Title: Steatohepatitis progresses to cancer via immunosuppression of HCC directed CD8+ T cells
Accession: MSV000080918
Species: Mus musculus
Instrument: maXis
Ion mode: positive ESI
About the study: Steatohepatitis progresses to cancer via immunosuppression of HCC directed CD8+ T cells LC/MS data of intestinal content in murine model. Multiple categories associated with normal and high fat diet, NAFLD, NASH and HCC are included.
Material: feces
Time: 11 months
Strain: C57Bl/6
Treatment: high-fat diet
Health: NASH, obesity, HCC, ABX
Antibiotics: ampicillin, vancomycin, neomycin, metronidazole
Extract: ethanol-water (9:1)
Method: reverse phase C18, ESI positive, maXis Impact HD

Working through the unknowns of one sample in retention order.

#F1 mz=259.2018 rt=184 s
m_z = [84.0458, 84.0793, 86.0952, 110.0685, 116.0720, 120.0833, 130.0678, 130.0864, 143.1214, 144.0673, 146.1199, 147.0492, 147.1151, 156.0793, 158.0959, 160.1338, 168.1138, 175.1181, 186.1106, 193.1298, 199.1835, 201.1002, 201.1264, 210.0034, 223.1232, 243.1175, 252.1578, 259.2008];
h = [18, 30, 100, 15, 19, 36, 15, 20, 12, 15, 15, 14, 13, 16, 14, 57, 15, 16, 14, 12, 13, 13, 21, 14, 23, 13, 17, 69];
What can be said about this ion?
Composition C13H27N2O3+; not identified further. This scan alone may not settle the call.

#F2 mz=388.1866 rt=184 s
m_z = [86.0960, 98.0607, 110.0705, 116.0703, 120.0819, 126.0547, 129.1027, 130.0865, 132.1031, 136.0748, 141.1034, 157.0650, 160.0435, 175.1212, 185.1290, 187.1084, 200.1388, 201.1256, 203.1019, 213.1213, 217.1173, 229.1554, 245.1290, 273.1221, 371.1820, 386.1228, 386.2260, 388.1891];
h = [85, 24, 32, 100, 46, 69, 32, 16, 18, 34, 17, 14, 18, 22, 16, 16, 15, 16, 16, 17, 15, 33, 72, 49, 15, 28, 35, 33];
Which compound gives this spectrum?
C20H26N3O5+; most likely C20H25N3O5 as [M+H]+. No structure assigned. This scan alone may not settle the call. Confidence 0.93.
Chance of each structure for C20H25N3O5 [M+H]+: O=CN1CCCC1C(=O)NC(Cc1ccccc1)C(=O)N1CCCC1C(=O)O (in silico) (0.18) | other (0.82)

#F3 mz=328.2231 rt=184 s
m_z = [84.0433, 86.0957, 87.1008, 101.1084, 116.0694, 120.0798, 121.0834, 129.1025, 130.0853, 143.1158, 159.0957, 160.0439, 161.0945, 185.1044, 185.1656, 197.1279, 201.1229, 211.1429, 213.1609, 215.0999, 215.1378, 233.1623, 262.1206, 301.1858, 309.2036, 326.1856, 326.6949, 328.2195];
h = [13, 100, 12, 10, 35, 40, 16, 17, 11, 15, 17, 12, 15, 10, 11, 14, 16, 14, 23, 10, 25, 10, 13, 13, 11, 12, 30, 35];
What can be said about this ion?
Ion formula probably C16H30N3O4+. This scan alone may not settle the call.

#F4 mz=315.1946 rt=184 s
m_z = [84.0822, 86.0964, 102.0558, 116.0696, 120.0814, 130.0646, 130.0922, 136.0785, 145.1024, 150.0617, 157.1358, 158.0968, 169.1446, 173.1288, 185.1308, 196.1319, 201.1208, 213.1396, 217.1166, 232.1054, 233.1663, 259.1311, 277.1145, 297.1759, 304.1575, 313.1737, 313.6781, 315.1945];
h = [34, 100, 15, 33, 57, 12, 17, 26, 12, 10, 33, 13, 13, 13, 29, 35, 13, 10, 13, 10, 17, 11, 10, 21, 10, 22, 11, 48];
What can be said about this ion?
Neutral losses: C4H8 to 259.1311. Low-mass fragments fit 169.1446 C8H17N4+, 86.0964 C5H12N+. Possible markers: 86.0964 (leucine or isoleucine immonium).

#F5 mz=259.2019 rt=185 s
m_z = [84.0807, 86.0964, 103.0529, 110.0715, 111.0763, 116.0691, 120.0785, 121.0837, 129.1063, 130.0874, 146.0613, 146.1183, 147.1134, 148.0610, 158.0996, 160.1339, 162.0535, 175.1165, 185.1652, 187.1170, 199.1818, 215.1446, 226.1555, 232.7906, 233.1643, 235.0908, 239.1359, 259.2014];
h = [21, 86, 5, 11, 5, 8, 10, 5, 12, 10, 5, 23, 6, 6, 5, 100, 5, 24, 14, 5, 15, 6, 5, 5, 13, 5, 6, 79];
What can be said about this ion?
Ion formula probably C13H27N2O3+. Confidence 0.55.

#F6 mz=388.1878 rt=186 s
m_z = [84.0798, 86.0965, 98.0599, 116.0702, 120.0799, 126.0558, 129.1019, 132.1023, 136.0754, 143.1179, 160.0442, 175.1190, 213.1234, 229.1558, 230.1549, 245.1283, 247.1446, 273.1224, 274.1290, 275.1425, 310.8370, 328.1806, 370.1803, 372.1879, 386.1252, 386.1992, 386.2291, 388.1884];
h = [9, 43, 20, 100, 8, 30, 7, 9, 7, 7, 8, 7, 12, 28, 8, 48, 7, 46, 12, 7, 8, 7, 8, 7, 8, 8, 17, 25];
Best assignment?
C20H26N3O5+; most likely C20H25N3O5 as [M+H]+. No structure assigned. Likely class: Carboxylic acids and derivatives. Confidence 0.90.
Chance of each structure for C20H25N3O5 [M+H]+: O=CN1CCCC1C(=O)NC(Cc1ccccc1)C(=O)N1CCCC1C(=O)O (in silico) (0.20) | other (0.80)

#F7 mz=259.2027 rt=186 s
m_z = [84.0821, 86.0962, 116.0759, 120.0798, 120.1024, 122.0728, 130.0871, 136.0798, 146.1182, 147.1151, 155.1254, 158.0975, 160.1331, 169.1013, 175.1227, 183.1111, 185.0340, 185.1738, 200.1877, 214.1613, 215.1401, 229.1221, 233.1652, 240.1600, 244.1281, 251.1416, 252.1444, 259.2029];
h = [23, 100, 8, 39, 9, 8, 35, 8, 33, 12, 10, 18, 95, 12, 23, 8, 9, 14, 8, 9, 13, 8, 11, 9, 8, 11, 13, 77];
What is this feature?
Low-mass fragments fit 160.1331 C8H18NO2+, 86.0962 C5H12N+. Possible markers: 86.0962 (leucine or isoleucine immonium).

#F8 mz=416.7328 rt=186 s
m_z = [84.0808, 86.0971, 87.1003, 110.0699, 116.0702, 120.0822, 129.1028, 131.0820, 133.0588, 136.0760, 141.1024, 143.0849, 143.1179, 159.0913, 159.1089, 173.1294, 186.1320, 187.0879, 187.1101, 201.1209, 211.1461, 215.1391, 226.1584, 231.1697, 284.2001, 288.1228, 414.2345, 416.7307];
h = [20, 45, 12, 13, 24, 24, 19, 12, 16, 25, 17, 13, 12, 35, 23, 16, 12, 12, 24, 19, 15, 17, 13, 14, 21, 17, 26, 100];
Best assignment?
Low-mass fragments fit 159.0913 C10H11N2+, 136.0760 C8H10NO+, 129.1028 C6H13N2O+, 116.0702 C5H10NO2+, 84.0808 C5H10N+. Possible markers: 159.0913 (tryptophan immonium), 136.0760 (tyrosine immonium), 84.0808 (lysine or pipecolate immonium).

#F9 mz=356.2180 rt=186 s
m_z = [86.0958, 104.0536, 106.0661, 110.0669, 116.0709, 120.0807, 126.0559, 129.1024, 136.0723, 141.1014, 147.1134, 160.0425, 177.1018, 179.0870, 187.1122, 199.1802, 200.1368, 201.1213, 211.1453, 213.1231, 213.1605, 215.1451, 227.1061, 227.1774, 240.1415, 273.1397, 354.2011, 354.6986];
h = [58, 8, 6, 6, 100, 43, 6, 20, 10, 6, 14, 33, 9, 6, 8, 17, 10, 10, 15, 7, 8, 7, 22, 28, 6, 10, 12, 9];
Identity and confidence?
C17H30N3O5+; most likely C17H29N3O5 as [M+H]+. No structure assigned. This scan alone may not settle the call. Confidence 0.74.
Chance of each structure for C17H29N3O5 [M+H]+: CCCNC1OC1C(=O)NC(C(=O)N1CCCC1C(=O)O)C(C)CC (0.11) | CCCNC(=O)C1OC1NC(C(=O)N1CCCC1C(=O)O)C(C)CC (0.04) | other (0.85)

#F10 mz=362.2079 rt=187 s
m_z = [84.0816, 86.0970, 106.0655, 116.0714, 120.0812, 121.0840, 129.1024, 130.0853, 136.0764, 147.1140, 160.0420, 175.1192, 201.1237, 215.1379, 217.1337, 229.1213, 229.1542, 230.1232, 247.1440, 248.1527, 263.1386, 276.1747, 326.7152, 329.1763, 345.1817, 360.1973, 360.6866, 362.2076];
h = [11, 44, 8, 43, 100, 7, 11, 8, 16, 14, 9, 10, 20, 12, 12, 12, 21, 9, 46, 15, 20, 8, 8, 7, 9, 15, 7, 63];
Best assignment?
C19H28N3O4+; most likely C19H27N3O4 as [M+H]+. No structure assigned. This scan alone may not settle the call. Confidence 0.92.

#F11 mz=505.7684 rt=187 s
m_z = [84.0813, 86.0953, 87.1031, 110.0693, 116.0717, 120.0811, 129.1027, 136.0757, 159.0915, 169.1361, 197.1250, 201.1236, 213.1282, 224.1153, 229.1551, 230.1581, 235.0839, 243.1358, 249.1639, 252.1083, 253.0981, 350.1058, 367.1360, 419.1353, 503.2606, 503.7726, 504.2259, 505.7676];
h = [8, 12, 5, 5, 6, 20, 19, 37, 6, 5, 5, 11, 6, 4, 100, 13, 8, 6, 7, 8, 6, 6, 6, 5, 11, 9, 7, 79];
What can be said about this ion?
Low-mass fragments fit 159.0915 C10H11N2+, 136.0757 C8H10NO+, 129.1027 C6H13N2O+, 120.0811 C8H10N+. Possible markers: 136.0757 (tyrosine immonium), 120.0811 (phenylalanine immonium).

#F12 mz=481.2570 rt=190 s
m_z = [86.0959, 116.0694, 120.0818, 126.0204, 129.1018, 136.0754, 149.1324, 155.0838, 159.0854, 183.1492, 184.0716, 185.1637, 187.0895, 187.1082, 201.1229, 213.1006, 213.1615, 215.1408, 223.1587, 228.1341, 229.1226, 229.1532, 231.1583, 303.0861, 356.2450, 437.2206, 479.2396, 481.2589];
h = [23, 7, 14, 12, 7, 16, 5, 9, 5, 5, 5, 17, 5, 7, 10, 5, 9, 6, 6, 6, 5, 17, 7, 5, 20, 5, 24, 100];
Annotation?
Low-mass fragments fit 149.1324 C11H17+, 136.0754 C8H10NO+. Possible markers: 136.0754 (tyrosine immonium).

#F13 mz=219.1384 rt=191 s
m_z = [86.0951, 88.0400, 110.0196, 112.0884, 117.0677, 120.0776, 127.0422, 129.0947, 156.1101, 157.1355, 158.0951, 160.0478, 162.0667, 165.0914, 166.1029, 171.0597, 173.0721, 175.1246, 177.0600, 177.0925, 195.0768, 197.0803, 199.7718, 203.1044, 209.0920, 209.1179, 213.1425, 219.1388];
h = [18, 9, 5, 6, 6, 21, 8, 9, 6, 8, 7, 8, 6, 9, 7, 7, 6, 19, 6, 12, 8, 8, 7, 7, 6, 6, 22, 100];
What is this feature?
Neutral losses: C3H6 to 177.0925. Low-mass fragments fit 165.0914 C10H13O2+.

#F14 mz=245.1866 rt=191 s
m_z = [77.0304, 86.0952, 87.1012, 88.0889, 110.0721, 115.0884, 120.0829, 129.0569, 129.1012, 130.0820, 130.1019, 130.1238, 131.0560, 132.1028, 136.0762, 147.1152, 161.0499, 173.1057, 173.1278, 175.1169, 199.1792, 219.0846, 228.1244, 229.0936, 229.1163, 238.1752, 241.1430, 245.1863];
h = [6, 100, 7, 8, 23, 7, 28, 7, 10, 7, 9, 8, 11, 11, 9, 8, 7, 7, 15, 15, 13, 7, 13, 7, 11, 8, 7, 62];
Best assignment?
Composition C12H25N2O3+; not identified further. This scan alone may not settle the call.

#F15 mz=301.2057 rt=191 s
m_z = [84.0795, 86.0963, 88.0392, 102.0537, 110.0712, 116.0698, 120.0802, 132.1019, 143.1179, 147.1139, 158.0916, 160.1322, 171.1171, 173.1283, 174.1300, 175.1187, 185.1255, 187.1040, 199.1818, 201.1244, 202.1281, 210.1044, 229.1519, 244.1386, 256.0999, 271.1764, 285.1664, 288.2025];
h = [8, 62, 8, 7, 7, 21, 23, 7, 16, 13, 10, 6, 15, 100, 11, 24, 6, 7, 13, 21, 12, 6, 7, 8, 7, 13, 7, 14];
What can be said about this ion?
Low-mass fragments fit 143.1179 C7H15N2O+, 110.0712 C5H8N3+, 88.0392 C3H6NO2+, 86.0963 C5H12N+. Possible markers: 86.0963 (leucine or isoleucine immonium).

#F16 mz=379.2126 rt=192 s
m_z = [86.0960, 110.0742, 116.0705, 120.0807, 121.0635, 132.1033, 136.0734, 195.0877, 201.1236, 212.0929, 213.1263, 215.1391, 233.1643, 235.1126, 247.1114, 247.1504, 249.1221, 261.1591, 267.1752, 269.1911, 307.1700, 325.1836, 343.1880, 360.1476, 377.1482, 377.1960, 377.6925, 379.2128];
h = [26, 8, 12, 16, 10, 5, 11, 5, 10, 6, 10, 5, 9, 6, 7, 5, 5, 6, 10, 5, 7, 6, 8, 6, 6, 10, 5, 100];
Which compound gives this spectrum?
Candidate ion formulas, none certain: C22H27N4O2+, score 0.45. Low-mass fragments fit 120.0807 C8H10N+, 116.0705 C5H10NO2+, 86.0960 C5H12N+. Possible markers: 120.0807 (phenylalanine immonium), 86.0960 (leucine or isoleucine immonium).

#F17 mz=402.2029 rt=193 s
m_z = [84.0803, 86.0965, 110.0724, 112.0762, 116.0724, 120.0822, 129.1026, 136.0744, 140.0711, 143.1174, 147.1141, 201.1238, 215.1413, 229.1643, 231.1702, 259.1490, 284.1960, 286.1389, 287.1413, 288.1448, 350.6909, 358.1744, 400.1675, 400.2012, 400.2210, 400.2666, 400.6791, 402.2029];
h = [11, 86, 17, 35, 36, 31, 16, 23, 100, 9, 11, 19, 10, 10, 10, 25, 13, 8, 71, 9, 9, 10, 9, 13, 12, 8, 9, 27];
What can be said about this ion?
C21H28N3O5+; most likely C21H27N3O5 as [M+H]+. No structure assigned. This scan alone may not settle the call. Confidence 0.75.

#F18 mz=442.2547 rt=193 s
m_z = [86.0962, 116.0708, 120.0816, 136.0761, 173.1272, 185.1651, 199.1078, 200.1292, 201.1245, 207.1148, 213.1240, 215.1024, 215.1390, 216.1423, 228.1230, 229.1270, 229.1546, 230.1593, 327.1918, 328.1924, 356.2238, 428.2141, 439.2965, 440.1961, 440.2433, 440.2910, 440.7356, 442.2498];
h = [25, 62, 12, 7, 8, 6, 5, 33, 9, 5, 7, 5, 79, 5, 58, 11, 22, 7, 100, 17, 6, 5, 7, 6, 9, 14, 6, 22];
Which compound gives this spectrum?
[M+H]+ of C21H35N3O7; a weak lead is COC(=O)CCC(=O)NC(CC(C)C)C(=O)NC(C(=O)N1CCCC1C(=O)O)C(C)C or something close to it. Likely class: Carboxylic acids and derivatives. Confidence 0.51.
Chance of each structure for C21H35N3O7 [M+H]+: COC(=O)CCC(=O)NC(CC(C)C)C(=O)NC(C(=O)N1CCCC1C(=O)O)C(C)C (0.11) | CC(C)CC(NC(=O)CCCC(=O)O)C(=O)NC(C(=O)N1CCCC1C(=O)O)C(C)C (in silico) (0.03) | other (0.86)

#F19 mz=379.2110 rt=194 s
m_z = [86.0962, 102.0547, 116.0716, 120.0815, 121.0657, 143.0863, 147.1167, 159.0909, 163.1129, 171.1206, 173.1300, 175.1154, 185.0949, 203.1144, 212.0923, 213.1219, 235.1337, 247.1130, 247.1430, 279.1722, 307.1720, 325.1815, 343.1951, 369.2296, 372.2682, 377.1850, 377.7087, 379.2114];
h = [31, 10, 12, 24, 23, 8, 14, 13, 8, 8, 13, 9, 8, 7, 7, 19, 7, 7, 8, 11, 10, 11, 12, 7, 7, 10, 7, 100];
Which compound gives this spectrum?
Low-mass fragments fit 147.1167 C11H15+, 102.0547 C4H8NO2+, 86.0962 C5H12N+. Possible markers: 86.0962 (leucine or isoleucine immonium).
